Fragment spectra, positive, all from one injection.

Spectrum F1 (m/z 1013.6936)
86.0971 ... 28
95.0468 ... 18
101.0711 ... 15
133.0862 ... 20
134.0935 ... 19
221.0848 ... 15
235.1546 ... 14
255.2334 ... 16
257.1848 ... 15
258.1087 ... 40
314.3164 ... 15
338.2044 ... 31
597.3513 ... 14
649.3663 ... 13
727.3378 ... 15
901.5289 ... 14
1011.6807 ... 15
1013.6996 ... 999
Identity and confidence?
Small ions: 133.0862 C6H13O3+, 101.0711 C4H9N2O+, 86.0971 C5H12N+. Possible markers: 133.0862 (polyethylene glycol unit), 86.0971 (leucine or isoleucine immonium). Retention 1939 s.

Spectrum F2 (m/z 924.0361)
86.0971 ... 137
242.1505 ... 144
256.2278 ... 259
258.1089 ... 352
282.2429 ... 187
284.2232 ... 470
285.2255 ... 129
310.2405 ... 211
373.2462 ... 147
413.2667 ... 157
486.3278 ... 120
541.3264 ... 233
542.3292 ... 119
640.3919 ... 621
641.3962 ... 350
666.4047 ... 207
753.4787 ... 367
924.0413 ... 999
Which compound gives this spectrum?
Small ions: 86.0971 C5H12N+. Possible markers: 86.0971 (leucine or isoleucine immonium). Retention 1898 s.

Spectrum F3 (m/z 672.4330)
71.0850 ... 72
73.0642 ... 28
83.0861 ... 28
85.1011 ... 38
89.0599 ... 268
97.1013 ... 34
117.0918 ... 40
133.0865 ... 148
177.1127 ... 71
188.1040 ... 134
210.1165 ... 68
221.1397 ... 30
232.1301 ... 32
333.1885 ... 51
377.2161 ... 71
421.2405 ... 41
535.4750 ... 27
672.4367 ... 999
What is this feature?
Small ions: 133.0865 C6H13O3+, 117.0918 C6H13O2+, 97.1013 C7H13+, 89.0599 C4H9O2+, 85.1011 C6H13+, 83.0861 C6H11+. Possible markers: 133.0865 (polyethylene glycol unit), 89.0599 (polyethylene glycol unit). Retention 1895 s.

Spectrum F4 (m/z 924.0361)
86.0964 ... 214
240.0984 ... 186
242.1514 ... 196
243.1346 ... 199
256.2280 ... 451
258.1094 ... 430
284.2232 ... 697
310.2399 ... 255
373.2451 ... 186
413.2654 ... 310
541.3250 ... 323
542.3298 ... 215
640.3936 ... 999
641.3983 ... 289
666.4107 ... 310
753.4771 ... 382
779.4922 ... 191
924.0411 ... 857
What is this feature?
Small ions: 86.0964 C5H12N+. Possible markers: 86.0964 (leucine or isoleucine immonium). Retention 1897 s.

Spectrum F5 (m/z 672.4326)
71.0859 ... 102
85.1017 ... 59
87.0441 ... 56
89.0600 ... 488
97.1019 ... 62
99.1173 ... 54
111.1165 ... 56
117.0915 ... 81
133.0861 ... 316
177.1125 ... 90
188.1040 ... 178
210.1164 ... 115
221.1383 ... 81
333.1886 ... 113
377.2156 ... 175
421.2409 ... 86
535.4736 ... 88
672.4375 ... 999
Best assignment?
Small ions: 133.0861 C6H13O3+, 117.0915 C6H13O2+, 111.1165 C8H15+, 99.1173 C7H15+, 97.1019 C7H13+, 89.0600 C4H9O2+, 87.0441 C4H7O2+, 85.1017 C6H13+, 71.0859 C5H11+. Possible markers: 133.0861 (polyethylene glycol unit), 89.0600 (polyethylene glycol unit). Retention 1892 s.

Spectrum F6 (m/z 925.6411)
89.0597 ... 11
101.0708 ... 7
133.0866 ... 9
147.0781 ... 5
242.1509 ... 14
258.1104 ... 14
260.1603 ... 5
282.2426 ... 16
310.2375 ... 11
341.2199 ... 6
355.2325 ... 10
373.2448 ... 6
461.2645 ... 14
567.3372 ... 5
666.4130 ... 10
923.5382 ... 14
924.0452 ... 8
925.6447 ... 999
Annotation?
Ion formula probably C46H94NaO16+. Another ion of the same compound would help confirm this. Retention 1944 s.

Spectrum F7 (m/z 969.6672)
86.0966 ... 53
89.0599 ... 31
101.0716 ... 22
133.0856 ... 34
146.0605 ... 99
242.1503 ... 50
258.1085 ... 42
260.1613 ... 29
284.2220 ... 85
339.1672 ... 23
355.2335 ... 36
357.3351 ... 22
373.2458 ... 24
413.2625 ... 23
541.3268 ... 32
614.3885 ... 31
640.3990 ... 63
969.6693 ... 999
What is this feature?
Small ions: 101.0716 C4H9N2O+, 89.0599 C4H9O2+, 86.0966 C5H12N+. Possible markers: 89.0599 (polyethylene glycol unit). Retention 1939 s.

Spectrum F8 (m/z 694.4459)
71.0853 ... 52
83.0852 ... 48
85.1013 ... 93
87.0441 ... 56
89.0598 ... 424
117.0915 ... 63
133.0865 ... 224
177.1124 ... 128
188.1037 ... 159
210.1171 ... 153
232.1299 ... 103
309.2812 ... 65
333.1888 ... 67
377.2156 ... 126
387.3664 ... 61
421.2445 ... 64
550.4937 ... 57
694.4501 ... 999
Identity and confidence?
Small ions: 133.0865 C6H13O3+, 117.0915 C6H13O2+, 89.0598 C4H9O2+, 87.0441 C4H7O2+, 85.1013 C6H13+, 83.0852 C6H11+, 71.0853 C5H11+. Possible markers: 133.0865 (polyethylene glycol unit), 89.0598 (polyethylene glycol unit). Retention 1892 s.

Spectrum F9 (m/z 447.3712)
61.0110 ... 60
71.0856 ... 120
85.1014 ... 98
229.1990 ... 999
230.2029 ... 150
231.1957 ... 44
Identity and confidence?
Small ions: 85.1014 C6H13+, 71.0856 C5H11+. Retention 1911 s.

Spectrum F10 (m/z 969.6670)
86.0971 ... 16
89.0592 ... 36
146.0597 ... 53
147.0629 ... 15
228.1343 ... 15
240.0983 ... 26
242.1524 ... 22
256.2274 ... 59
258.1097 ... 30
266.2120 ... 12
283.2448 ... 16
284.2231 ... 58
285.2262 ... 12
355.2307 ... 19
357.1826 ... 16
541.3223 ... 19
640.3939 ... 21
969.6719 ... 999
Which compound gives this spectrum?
Small ions: 86.0971 C5H12N+. Possible markers: 86.0971 (leucine or isoleucine immonium). Retention 1941 s.

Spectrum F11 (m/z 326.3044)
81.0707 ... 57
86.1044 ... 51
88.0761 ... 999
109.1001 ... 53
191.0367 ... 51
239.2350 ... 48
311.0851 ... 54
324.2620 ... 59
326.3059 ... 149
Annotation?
The ion is C20H40NO2+. This scan alone may not settle the call. Retention 1929 s.
Peak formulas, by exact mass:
81.0707 C6H9+
88.0761 C4H10NO+
326.3059 C20H40NO2+ precursor

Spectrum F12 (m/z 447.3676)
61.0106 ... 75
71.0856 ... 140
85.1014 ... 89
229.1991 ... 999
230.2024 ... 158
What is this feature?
Ion formula probably C26H55OS2+. Retention 1910 s.
Peak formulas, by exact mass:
61.0106 C2H5S+
71.0856 C5H11+
85.1014 C6H13+
229.1991 C14H29S+
Chance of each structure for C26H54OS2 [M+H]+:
CCCCCCCCCCCCSCCS(=O)CCCCCCCCCCCC (in silico), p=0.09
CCCCCCCCCCCCSCCSCCCCCCCCCCCCO (in silico), p=0.03
not listed, p=0.88

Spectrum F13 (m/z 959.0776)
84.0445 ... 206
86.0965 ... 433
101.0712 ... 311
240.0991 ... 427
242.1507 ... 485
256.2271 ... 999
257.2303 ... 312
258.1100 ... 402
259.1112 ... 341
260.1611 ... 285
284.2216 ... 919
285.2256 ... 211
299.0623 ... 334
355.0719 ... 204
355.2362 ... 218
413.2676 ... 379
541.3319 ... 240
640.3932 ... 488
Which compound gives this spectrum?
Small ions: 101.0712 C4H9N2O+, 86.0965 C5H12N+, 84.0445 C4H6NO+. Possible markers: 86.0965 (leucine or isoleucine immonium), 84.0445 (glutamate or glutamine fragment). Retention 1917 s.

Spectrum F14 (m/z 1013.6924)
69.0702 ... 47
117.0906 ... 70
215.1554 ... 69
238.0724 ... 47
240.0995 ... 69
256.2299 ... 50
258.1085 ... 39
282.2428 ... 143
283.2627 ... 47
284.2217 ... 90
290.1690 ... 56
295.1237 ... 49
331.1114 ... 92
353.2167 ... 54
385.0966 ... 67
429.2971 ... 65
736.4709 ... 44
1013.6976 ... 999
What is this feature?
Small ions: 69.0702 C5H9+. Retention 1934 s.

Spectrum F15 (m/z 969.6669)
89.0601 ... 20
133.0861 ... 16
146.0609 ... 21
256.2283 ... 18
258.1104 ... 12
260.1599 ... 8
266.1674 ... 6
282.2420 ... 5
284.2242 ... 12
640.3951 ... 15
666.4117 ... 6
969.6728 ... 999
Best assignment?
The ion is C48H98NaO17+. Another ion of the same compound would help confirm this. Retention 1944 s.

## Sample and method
Organism: Pseudomonas putida
Acquired on: maXis
Preparation in this study: Cultures grown in DMBgly, KsB, MM9 or R4 media; extracts analysed by LC-MS/MS on a maXis qTOF.
Sample: strain: BW11M1; medium: DMBgly
Project: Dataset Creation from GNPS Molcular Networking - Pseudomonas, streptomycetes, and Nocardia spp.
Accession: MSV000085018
